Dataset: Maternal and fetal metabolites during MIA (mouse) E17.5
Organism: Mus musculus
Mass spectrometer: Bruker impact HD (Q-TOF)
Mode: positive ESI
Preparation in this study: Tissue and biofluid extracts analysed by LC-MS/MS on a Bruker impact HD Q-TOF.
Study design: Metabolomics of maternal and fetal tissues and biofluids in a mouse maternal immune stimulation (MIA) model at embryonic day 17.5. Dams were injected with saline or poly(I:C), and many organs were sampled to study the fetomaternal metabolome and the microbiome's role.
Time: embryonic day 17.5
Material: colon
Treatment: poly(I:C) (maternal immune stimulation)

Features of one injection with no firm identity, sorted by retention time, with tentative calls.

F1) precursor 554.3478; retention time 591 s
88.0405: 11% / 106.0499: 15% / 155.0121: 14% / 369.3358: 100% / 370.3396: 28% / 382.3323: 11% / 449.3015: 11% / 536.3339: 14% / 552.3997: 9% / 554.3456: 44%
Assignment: Ion formula probably C26H53NO9P+. A better scan would help confirm this.

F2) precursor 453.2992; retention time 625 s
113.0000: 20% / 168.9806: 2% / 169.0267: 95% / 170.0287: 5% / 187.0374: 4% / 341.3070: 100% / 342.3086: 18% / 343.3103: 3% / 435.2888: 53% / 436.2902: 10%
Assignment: Tentatively CCCCCCCCCCCCCCCCCC(=O)OCC(O)COP(=O)(O)OC or a related isomer (C22H45O7P, [M+H]+). Class: Glycerophospholipids. (p = 0.53).
Chance of each structure for C22H45O7P [M+H]+: CCCCCCCCCCCCCCCCCC(=O)OCC(O)COP(=O)(O)OC (0.38); CCCCCCCCCCCCCCCCCC(=O)OC(CO)COP(=O)(O)OC (in silico) (0.03); other (0.59)
Peaks: 113.0000 = CH6O4P+; 169.0267 = C4H10O5P+; 187.0374 = C4H12O6P+; 341.3070 = C21H41O3+; 435.2888 = C22H44O6P+ loss of H2O

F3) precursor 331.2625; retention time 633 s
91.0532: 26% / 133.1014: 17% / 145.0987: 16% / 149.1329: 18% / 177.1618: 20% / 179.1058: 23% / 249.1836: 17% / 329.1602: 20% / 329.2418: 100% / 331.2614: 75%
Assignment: By mass alone: 149.1329 C11H17+, 133.1014 C10H13+.

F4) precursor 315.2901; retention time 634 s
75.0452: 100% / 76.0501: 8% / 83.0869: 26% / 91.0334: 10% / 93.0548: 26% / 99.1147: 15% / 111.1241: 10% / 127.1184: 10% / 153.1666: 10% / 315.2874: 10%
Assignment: Ion formula probably C19H39O3+. (p = 0.67).
Peaks: 75.0452 = C3H7O2+; 83.0869 = C6H11+; 93.0548 = C3H9O3+; 315.2874 = precursor
